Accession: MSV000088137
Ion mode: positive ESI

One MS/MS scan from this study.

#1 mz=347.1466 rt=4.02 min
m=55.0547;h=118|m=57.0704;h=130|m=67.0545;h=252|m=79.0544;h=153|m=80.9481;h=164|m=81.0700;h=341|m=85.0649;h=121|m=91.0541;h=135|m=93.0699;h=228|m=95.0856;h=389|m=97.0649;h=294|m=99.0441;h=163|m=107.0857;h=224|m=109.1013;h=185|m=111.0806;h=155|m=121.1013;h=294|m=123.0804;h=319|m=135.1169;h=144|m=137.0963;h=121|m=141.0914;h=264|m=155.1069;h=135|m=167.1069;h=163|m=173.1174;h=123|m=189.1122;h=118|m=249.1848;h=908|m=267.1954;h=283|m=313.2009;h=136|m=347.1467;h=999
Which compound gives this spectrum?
Ion formula probably C17H24NaO6+. Estimated probability 0.51.
Peak assignments: 55.0547 C4H7+; 57.0704 C4H9+; 67.0545 C5H7+; 79.0544 C6H7+; 81.0700 C6H9+; 85.0649 C5H9O+; 91.0541 C7H7+; 93.0699 C7H9+; 95.0856 C7H11+; 97.0649 C6H9O+; 99.0441 C5H7O2+; 107.0857 C8H11+; 109.1013 C8H13+; 111.0806 C7H11O+; 121.1013 C9H13+; 123.0804 C8H11O+; 135.1169 C10H15+; 137.0963 C9H13O+; 141.0914 C8H13O2+; 155.1069 C9H15O2+; 167.1069 C10H15O2+; 173.1174 C9H17O3+; 189.1122 C9H17O4+; 347.1467 precursor
